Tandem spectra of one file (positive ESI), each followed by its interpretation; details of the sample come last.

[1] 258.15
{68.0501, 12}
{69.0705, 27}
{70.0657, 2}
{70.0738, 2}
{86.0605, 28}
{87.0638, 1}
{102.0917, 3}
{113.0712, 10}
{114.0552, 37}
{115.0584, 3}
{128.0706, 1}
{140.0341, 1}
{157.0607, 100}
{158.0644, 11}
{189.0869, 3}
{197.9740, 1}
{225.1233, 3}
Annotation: Small ions: 114.0552 C5H8NO2+, 86.0605 C4H8NO+, 69.0705 C5H9+, 68.0501 C4H6N+. tR 2.1 min.

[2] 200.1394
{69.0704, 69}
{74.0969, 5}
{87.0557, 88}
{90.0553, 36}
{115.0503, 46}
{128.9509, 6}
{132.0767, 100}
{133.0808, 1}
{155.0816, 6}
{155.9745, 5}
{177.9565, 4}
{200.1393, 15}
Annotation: Small ions: 155.0816 C7H11N2O2+, 115.0503 C4H7N2O2+, 90.0553 C3H8NO2+, 87.0557 C3H7N2O+, 74.0969 C4H12N+, 69.0704 C5H9+. tR 1.5 min.

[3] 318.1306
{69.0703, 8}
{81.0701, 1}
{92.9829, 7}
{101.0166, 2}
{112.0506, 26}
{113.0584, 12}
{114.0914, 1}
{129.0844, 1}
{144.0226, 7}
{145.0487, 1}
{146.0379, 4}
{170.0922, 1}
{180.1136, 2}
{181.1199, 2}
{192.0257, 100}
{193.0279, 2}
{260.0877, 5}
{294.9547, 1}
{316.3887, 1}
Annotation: Small ions: 112.0506 C4H6N3O+, 69.0703 C5H9+. tR 2.7 min.

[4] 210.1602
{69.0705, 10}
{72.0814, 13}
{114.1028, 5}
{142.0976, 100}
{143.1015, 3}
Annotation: Small ions: 142.0976 C6H12N3O+, 114.1028 C5H12N3+, 72.0814 C4H10N+, 69.0705 C5H9+. tR 2.4 min.

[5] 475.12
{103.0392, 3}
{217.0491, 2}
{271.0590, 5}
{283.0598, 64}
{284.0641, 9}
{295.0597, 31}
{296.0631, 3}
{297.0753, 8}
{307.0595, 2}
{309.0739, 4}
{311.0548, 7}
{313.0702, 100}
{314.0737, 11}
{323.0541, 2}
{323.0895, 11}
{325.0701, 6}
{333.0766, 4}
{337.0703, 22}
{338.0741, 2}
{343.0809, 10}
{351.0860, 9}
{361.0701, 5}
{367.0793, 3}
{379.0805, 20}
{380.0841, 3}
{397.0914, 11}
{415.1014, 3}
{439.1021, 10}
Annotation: Unassigned. tR 2.5 min.

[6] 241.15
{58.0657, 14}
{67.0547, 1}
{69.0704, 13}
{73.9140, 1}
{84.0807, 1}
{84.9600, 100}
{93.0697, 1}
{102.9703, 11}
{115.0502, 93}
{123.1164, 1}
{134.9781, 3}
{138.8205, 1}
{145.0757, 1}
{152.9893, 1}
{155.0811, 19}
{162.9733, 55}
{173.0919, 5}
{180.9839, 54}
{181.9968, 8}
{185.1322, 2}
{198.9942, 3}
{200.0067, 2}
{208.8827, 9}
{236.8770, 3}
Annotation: Small ions: 58.0657 C3H8N+. tR 2.8 min.

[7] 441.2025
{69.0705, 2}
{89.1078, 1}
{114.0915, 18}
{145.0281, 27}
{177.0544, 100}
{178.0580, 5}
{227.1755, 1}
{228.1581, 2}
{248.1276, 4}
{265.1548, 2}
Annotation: Small ions: 114.0915 C6H12NO+. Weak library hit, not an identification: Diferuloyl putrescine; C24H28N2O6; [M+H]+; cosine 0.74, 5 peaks. tR 2.7 min.

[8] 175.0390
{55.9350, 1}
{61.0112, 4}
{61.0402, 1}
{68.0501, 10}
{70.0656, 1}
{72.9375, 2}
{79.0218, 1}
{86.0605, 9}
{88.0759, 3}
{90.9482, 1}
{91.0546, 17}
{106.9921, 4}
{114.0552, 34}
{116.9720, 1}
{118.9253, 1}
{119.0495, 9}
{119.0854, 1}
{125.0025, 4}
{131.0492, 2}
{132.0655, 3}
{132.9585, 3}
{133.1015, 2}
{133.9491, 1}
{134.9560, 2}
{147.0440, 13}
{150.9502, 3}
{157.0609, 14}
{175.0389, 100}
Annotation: Small ions: 114.0552 C5H8NO2+, 86.0605 C4H8NO+, 68.0501 C4H6N+. tR 1.5 min.

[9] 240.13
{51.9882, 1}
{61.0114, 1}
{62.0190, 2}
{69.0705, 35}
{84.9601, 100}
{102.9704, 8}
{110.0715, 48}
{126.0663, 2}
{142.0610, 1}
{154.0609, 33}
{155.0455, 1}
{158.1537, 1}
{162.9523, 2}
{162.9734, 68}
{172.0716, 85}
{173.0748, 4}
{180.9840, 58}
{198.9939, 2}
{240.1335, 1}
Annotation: Unassigned. tR 1.5 min.

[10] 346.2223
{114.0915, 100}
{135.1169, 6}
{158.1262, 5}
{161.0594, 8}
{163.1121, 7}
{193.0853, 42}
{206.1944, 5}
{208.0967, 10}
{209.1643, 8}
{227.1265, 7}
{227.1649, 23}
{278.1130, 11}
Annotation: Small ions: 114.0915 C6H12NO+. tR 2.8 min.

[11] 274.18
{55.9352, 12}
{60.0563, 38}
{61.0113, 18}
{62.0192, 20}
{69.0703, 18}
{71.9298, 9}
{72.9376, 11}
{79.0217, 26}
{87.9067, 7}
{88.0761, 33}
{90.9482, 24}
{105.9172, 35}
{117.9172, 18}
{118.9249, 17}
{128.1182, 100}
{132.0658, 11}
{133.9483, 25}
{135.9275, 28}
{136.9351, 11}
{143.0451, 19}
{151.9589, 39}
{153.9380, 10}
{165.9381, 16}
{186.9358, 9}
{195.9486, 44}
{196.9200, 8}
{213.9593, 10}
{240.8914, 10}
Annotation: Small ions: 128.1182 C6H14N3+, 88.0761 C4H10NO+, 69.0703 C5H9+. tR 1.5 min.

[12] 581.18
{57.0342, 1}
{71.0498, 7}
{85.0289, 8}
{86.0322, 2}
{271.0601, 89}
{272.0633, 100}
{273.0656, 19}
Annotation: Small ions: 85.0289 C4H5O2+, 71.0498 C4H7O+. tR 2.1 min.

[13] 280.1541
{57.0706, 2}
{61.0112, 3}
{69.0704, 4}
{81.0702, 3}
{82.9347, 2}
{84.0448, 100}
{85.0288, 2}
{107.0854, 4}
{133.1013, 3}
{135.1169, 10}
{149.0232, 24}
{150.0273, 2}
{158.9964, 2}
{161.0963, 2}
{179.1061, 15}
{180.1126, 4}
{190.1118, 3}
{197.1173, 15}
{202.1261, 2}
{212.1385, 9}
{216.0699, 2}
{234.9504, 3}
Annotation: Small ions: 84.0448 C4H6NO+. tR 2.8 min.

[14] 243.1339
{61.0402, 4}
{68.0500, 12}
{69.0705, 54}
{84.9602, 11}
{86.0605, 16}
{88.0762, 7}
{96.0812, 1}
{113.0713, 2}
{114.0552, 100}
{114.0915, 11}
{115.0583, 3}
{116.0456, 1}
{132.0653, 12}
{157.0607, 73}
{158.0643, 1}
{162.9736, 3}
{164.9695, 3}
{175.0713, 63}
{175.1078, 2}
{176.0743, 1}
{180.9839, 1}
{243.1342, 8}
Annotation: Small ions: 157.0607 C6H9N2O3+, 132.0653 C5H10NO3+, 114.0915 C6H12NO+, 114.0552 C5H8NO2+, 88.0762 C4H10NO+, 86.0605 C4H8NO+, 69.0705 C5H9+, 68.0500 C4H6N+. tR 1.9 min.

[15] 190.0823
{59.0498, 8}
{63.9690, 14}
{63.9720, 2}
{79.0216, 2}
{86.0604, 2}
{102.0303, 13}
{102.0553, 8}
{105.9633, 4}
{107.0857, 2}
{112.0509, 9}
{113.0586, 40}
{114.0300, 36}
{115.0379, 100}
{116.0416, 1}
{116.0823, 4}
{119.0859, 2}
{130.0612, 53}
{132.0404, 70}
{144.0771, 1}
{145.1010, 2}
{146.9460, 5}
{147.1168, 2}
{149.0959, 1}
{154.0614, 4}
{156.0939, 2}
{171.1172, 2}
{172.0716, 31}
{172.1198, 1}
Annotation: Small ions: 172.0716 C6H10N3O3+, 112.0509 C4H6N3O+, 102.0553 C4H8NO2+, 59.0498 C3H7O+. tR 1.9 min.

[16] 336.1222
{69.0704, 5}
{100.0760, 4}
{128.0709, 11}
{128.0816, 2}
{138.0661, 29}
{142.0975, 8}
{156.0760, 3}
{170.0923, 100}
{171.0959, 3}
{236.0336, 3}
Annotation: Small ions: 170.0923 C7H12N3O2+, 142.0975 C6H12N3O+, 138.0661 C6H8N3O+, 128.0709 C6H10NO2+, 69.0704 C5H9+. tR 2.1 min.

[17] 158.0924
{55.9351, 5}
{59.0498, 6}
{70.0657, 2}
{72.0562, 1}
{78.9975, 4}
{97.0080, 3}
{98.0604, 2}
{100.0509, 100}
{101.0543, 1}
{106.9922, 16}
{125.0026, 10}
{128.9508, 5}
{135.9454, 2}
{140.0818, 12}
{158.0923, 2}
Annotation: Small ions: 140.0818 C6H10N3O+, 100.0509 C3H6N3O+, 59.0498 C3H7O+. tR 1.8 min.

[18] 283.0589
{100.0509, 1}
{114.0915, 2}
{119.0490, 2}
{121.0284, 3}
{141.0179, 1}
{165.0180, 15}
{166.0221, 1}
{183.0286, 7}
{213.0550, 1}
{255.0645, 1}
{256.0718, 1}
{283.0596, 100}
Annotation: Small ions: 114.0915 C6H12NO+, 100.0509 C3H6N3O+. tR 1.9 min.

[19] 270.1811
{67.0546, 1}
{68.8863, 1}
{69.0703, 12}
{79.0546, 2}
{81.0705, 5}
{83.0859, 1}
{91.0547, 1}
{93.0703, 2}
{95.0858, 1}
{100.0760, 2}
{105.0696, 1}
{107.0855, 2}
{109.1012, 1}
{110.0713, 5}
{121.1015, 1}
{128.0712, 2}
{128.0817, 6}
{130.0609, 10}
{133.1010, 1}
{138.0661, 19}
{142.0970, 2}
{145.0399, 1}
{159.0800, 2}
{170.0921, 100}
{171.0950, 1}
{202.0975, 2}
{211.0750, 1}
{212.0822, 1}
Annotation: Small ions: 170.0921 C7H12N3O2+, 138.0661 C6H8N3O+, 128.0817 C5H10N3O+, 69.0703 C5H9+. tR 2.8 min.

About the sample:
Species: Euphorbiaceae
Mass spectrometer: Q-Exactive Plus
Preparation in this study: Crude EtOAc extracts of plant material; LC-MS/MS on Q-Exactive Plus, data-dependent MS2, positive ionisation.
Material: plant crude extract
Method: Q-Exactive Plus, ddMS2, positive mode
Setting: New Caledonia
Extract: ethyl acetate
Project: New Caledonian Euphorbiaceae part2
